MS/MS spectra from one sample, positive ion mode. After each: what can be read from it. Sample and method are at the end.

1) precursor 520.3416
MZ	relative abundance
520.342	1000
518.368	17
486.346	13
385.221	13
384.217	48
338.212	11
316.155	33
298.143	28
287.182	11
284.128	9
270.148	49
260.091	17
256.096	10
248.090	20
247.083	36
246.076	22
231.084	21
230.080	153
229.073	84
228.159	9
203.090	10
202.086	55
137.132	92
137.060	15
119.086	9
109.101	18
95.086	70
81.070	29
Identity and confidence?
Formula candidates: C33H46NO4+ 0.87. Assuming C33H46NO4+: main product ions: 384.217 C23H30NO4+, 338.212 C22H28NO2+, 316.155 C18H22NO4+, 298.143 C18H20NO3+, 284.128 C17H18NO3+, 270.148 C17H20NO2+, 260.091 C14H14NO4+, 256.096 C15H14NO3+, 248.090 C13H14NO4+, 246.076 C13H12NO4+, 230.080 C13H12NO3+, 228.159 C12H22NO3+, 202.086 C12H12NO2+, 137.060 C8H9O2+, 119.086 C9H11+, 109.101 C8H13+, 95.086 C7H11+, 81.070 C6H9+. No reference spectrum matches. RT = 11.2 min

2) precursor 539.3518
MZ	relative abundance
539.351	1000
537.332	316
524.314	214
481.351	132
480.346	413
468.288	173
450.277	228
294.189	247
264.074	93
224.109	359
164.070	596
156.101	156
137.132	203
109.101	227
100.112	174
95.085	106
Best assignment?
Low-mass fragments fit 109.101 C8H13+, 100.112 C6H14N+, 95.085 C7H11+. Formula candidates: C29H51N2O5S+ 0.09. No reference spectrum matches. RT = 10.6 min

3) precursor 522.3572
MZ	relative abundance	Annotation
522.357	1000	C26H53NO7P+ (precursor)
520.343	42
230.081	60
213.090	12
199.075	12
187.075	12
184.073	21	C5H15NO4P+
165.090	15	C10H13O2+
151.063	22
149.132	14	C11H17+
149.059	18	C9H9O2+
138.136	35
137.132	336
137.059	39	C8H9O2+
135.116	17
123.117	43
123.044	15	C7H7O2+
121.101	32
119.085	12
109.101	67	C8H13+
107.085	25	C8H11+
105.070	12
96.089	19
95.086	255	C7H11+
93.070	29	C7H9+
91.054	12
81.070	134	C6H9+
79.055	17	C6H7+
What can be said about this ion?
Tentative composition C26H53NO7P+. A better scan would help confirm this. Estimated probability 0.74. RT = 10.6 min

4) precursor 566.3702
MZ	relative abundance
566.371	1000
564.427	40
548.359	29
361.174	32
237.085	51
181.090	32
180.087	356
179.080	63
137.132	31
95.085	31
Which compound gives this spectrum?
Low-mass fragments fit 95.085 C7H11+. No formula scored well. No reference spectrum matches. RT = 10.5 min

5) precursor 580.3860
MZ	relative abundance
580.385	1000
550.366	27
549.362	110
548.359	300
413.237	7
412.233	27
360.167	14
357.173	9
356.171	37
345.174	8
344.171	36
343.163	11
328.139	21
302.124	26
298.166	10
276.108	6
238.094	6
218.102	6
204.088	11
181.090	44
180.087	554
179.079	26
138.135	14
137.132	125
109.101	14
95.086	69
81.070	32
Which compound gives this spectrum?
Precursor loses CH4O to 548.359. Low-mass fragments fit 95.086 C7H11+, 81.070 C6H9+. Formula candidates: C32H54NO8+ 0.31. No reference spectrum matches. RT = 11.1 min

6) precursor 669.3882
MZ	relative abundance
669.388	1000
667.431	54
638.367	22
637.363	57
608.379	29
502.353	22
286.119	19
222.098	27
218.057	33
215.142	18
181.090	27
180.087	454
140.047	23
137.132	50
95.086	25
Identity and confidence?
Precursor loses CH4O to 637.363. Low-mass fragments fit 95.086 C7H11+. No formula scored well. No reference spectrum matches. RT = 10.6 min

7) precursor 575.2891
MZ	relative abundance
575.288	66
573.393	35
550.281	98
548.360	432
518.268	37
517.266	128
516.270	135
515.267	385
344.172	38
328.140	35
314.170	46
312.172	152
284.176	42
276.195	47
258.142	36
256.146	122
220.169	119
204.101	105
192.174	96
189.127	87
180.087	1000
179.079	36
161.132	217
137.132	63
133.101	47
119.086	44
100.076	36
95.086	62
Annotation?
Precursor loses C2H4O2 to 515.267. Low-mass fragments fit 161.132 C12H17+, 95.086 C7H11+. No formula scored well. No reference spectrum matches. RT = 10.7 min

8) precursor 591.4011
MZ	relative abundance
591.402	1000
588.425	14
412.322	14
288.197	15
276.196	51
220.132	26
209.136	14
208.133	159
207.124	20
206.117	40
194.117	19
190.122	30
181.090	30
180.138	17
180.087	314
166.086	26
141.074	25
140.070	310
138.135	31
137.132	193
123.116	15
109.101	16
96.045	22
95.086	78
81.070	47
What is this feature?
Low-mass fragments fit 109.101 C8H13+, 95.086 C7H11+, 81.070 C6H9+. Formula candidates: C33H55N2O7+ 0.18. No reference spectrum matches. RT = 10.5 min

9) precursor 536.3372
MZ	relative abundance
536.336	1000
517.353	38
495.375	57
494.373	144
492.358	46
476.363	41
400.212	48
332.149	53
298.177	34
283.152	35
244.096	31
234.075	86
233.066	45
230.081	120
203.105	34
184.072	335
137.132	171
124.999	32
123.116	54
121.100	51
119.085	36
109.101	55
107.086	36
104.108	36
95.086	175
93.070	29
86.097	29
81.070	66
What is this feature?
Low-mass fragments fit 119.085 C9H11+, 109.101 C8H13+, 107.086 C8H11+, 104.108 C5H14NO+, 95.086 C7H11+, 93.070 C7H9+, 86.097 C5H12N+, 81.070 C6H9+. Formula candidates: C33H46NO5+ 0.19. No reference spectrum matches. RT = 11.2 min

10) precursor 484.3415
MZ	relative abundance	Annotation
484.341	1000	C30H46NO4+ (precursor)
482.323	47
481.302	55
466.332	34	C30H44NO3+ loss of H2O
327.288	38	C20H39O3+ loss of C10H7NO
313.273	39	C19H37O3+ loss of C11H9NO
269.191	24	C19H25O+
140.106	339	C8H14NO+
137.132	138
133.101	29	C10H13+
124.112	111	C8H14N+
121.101	30
119.085	24	C9H11+
109.101	50	C8H13+
107.086	39	C8H11+
105.070	37	C8H9+
100.113	28	C6H14N+
99.099	33
98.096	573	C6H12N+
95.086	112	C7H11+
81.070	82	C6H9+
Which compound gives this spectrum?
C30H46NO4+; most likely C30H45NO4 as [M+H]+. No structure assigned. Estimated probability 0.72. RT = 10.8 min

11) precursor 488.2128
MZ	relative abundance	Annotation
488.213	61	C26H35ClN3O2S+ (precursor)
486.350	274
485.334	13
468.346	17
442.354	20
334.157	25
306.160	23
276.108	13
248.201	18
233.153	24
180.087	54
179.080	13
157.059	31
156.066	74
155.063	1000
149.096	96	C10H13O+
137.133	14
133.101	14
124.112	128	C8H14N+
123.116	36
121.084	21
120.080	281	C8H10N+
104.107	13
95.086	20
93.070	12
86.006	127	C3H4NS+
81.070	25
70.066	158	C4H8N+
Which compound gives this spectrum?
C26H35ClN3O2S+; most likely C26H34ClN3O2S as [M+H]+. No structure assigned. Estimated probability 0.73. RT = 10.6 min

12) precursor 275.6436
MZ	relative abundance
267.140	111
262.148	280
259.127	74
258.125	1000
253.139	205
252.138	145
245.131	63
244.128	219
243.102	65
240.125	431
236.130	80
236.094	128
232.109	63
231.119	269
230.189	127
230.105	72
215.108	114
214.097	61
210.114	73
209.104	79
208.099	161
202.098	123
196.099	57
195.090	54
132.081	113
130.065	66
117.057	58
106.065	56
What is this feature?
No formula scored well. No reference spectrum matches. RT = 11.0 min

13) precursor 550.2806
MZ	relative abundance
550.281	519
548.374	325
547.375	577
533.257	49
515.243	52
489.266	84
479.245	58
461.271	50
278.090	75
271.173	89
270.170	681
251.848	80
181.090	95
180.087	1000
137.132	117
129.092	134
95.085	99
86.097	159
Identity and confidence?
Low-mass fragments fit 129.092 C7H13O2+, 95.085 C7H11+, 86.097 C5H12N+. Commonly read as 86.097 (leucine or isoleucine immonium), though other structures fit. No formula scored well. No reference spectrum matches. RT = 10.6 min

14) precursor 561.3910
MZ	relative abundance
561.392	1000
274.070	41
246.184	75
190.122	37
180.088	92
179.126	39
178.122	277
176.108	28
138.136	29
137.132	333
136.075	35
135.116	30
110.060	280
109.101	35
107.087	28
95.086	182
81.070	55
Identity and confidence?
Low-mass fragments fit 109.101 C8H13+, 107.087 C8H11+, 95.086 C7H11+, 81.070 C6H9+. Formula candidates: C32H53N2O6+ 0.18. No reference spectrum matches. RT = 11.2 min

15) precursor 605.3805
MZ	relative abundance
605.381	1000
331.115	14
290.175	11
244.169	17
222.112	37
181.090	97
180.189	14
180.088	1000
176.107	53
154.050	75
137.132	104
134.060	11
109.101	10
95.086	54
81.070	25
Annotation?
Low-mass fragments fit 95.086 C7H11+. No formula scored well. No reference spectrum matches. RT = 11.2 min

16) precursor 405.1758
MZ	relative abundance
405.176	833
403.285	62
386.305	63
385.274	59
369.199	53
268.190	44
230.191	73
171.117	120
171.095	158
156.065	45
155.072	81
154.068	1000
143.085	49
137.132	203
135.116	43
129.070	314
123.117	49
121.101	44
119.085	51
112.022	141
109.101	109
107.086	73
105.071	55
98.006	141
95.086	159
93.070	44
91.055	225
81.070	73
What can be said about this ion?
Low-mass fragments fit 171.117 C13H15+, 129.070 C10H9+, 119.085 C9H11+, 109.101 C8H13+, 107.086 C8H11+, 105.071 C8H9+, 95.086 C7H11+, 91.055 C7H7+, 81.070 C6H9+. Commonly read as 91.055 (benzyl or tropylium), though other structures fit. No formula scored well. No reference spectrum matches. RT = 11.2 min

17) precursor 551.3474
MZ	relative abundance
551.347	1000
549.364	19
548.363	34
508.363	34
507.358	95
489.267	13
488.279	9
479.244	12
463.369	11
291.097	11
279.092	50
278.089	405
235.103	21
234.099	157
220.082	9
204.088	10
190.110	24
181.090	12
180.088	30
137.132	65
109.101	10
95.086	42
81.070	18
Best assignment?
Precursor loses CO2 to 507.358. Low-mass fragments fit 95.086 C7H11+. Formula candidates: C33H47N2O5+ 0.08. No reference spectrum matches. RT = 10.9 min

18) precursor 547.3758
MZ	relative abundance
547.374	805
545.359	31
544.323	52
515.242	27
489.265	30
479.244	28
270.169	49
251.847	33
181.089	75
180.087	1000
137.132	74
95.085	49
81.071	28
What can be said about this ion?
Formula candidates: C28H55N2O6S+ 0.12. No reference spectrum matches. RT = 10.7 min

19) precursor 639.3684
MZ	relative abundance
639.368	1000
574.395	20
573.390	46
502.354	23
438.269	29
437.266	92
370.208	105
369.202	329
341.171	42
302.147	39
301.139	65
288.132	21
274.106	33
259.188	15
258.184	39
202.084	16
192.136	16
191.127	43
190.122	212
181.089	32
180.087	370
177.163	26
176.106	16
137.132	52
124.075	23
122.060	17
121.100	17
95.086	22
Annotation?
Low-mass fragments fit 95.086 C7H11+. Formula candidates: C33H57N2O6P2+ 0.16. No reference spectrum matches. RT = 10.8 min

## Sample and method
Organism or sample type: Tethya (sponge)
Study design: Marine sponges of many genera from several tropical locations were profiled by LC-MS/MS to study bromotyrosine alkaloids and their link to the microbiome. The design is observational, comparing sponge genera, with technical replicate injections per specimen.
Sample metadata: material: frozen sponge tissue; extract: dichloromethane-methanol (1:1); method: C18 reversed phase, positive ESI, Bruker ImpactII Qq-TOF; setting: Solomon Islands
Dataset: Mass spec data for marine sponges of disparate phylogeny
Keywords: Marine sponge, Natural products
Repository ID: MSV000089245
